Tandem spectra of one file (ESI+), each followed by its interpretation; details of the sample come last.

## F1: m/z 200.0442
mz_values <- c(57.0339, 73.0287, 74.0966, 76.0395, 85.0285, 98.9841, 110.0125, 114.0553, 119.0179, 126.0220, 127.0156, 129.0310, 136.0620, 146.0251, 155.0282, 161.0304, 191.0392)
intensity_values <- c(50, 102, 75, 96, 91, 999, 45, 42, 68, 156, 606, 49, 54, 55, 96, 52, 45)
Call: Low-mass fragments fit 76.0395 C2H6NO2+. Observed at 39 s.

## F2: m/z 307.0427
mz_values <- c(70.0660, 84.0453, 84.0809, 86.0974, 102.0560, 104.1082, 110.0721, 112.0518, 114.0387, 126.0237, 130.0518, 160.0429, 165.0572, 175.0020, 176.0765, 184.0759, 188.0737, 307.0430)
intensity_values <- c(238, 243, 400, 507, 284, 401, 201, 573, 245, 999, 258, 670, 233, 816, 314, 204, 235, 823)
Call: Neutral losses: C5H8O4 to 175.0020. Low-mass fragments fit 104.1082 C5H14NO+, 102.0560 C4H8NO2+, 86.0974 C5H12N+, 84.0809 C5H10N+, 84.0453 C4H6NO+, 70.0660 C4H8N+. Observed at 54 s.

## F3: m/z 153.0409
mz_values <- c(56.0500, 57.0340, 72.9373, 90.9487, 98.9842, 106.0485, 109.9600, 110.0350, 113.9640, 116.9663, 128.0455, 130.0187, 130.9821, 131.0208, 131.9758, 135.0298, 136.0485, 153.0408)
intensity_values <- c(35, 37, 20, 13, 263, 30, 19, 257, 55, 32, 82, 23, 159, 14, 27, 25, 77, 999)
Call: C5H5N4O2+; most likely C5H4N4O2 as [M+H]+. No structure assigned. Observed at 44 s.

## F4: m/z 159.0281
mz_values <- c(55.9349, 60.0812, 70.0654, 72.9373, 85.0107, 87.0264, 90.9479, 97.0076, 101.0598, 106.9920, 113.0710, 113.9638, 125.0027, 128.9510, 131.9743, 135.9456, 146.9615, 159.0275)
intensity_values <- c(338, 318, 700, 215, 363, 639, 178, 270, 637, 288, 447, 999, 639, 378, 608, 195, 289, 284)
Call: Unassigned. Observed at 49 s.

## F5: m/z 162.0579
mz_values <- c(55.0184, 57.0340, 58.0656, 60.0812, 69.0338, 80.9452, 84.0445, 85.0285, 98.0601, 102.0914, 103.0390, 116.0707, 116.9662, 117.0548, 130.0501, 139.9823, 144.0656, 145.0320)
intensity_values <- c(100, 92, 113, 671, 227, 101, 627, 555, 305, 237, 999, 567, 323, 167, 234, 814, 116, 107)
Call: Best ion formula, uncertain: C6H12NO2S+. Estimated probability 0.54. Observed at 58 s.
Peak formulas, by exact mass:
  55.0184 = C3H3O+
  57.0340 = C3H5O+
  58.0656 = C3H8N+
  60.0812 = C3H10N+
  69.0338 = C4H5O+ (C2H7NOS lost)
  84.0445 = C4H6NO+ (C2H6OS lost)
  85.0285 = C4H5O2+ (C2H7NS lost)
  98.0601 = C5H8NO+ (CH4OS lost)
  102.0914 = C5H12NO+ (COS lost)
  116.0707 = C5H10NO2+ (CH2S lost)
  145.0320 = C6H9O2S+ (NH3 lost)

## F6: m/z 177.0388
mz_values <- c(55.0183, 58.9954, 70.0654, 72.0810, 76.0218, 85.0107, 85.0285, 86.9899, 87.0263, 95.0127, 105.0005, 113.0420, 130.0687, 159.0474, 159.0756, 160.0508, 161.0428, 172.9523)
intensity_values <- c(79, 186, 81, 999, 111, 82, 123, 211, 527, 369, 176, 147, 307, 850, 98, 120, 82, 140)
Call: Low-mass fragments fit 85.0285 C4H5O2+, 55.0183 C3H3O+. Observed at 46 s.

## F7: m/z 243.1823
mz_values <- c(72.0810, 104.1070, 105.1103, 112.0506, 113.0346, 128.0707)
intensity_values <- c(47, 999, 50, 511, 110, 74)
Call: Low-mass fragments fit 104.1070 C5H14NO+. Tentative formulas, best first: C11H23N4O2+ 0.26. Observed at 37 s.

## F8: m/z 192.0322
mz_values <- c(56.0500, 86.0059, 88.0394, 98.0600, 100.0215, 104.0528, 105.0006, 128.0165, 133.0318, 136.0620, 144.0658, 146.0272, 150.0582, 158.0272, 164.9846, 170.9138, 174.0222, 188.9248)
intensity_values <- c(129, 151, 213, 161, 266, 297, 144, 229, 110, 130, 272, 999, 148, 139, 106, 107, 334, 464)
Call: C6H10NO4S+; most likely C6H9NO4S as [M+H]+. No structure assigned. Class: Carboxylic acids and derivatives. Estimated probability 0.70. Observed at 57 s.
Peak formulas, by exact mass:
  56.0500 = C3H6N+
  86.0059 = C3H4NS+
  88.0394 = C3H6NO2+
  98.0600 = C5H8NO+ (CH2O3S lost)
  100.0215 = C4H6NS+ (C2H4O4 lost)
  104.0528 = C4H10NS+ (C2O4 lost)
  105.0006 = C3H5O2S+ (C3H5NO2 lost)
  128.0165 = C5H6NOS+ (CH2O2 + H2O lost)
  133.0318 = C5H9O2S+ (CHNO2 lost)
  144.0658 = C6H10NO3+ (OS lost)
  146.0272 = C5H8NO2S+ (CH2O2 lost)
  174.0222 = C6H8NO3S+ (H2O lost)
Possible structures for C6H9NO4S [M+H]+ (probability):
  2-(carboxymethyl)-1,3-thiazolidine-4-carboxylic acid, O=C(O)CC1NC(C(=O)O)CS1 (0.15)
  other (0.85)

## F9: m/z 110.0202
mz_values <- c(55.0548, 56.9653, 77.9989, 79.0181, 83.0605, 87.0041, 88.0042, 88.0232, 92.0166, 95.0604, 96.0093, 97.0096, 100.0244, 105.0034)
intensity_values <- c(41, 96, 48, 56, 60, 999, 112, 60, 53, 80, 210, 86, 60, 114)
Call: Reads as magnesium adduct ion (MgC2H4N3O+). Estimated probability 0.91. Observed at 53 s.

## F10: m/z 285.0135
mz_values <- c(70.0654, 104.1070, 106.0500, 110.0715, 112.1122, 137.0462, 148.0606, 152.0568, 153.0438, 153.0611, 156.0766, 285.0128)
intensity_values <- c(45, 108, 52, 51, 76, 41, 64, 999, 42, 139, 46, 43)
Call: Low-mass fragments fit 106.0500 C3H8NO3+. Observed at 49 s.

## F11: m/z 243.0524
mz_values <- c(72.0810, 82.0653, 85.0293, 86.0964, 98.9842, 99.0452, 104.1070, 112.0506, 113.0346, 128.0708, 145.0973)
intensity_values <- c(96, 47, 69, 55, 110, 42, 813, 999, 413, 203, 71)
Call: Ion formula C11H12KN2O2+; adduct and structure open. Another ion of the same compound would help confirm this. Observed at 56 s.

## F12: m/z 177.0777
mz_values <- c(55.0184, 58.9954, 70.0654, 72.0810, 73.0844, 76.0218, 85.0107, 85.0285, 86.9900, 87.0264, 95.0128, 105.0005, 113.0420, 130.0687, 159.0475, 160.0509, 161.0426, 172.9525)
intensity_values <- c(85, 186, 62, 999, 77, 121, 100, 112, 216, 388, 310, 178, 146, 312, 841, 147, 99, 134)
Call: Low-mass fragments fit 85.0285 C4H5O2+, 72.0810 C4H10N+, 70.0654 C4H8N+, 55.0184 C3H3O+. Observed at 47 s.

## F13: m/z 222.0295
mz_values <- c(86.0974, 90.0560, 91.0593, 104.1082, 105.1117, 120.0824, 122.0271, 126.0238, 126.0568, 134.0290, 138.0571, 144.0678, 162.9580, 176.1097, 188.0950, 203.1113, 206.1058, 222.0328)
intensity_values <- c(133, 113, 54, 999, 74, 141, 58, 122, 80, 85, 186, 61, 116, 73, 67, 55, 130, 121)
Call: Best ion formula, uncertain: C5H14KNO4P+. This scan alone may not settle the call. Estimated probability 0.85. Observed at 43 s.
Peak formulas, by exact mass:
  86.0974 = C5H12N+
  104.1082 = C5H14NO+
Possible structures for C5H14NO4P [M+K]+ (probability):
  Phosphocholine, C[N+](C)(C)CCOP(=O)([O-])O (0.12)
  other (0.88)

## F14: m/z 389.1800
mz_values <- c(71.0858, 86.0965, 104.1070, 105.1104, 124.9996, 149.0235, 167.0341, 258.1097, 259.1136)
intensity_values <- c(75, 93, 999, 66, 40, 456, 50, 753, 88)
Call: Low-mass fragments fit 104.1070 C5H14NO+, 86.0965 C5H12N+, 71.0858 C5H11+. Observed at 45 s.

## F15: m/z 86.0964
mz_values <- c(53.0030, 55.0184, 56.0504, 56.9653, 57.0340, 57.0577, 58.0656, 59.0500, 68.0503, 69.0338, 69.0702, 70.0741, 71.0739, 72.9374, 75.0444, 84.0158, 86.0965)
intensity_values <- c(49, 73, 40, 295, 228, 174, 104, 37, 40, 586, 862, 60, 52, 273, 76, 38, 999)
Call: C5H12N+; most likely C5H11N as [M+H]+. No structure assigned. Observed at 51 s.

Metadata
Sample origin: Mus musculus
MS platform: Q-Exactive
Preparation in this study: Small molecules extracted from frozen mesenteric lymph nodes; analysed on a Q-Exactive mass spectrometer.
Treatment: room air control
Medium: high-fat diet
Time: 8 weeks
Latitude and longitude as deposited: 32.84 N, 117.26 W
Genotype: LDLR knockout
Material: mesenteric lymph node
Study: Mouse Mesenteric Lymph Node Metabolites
MassIVE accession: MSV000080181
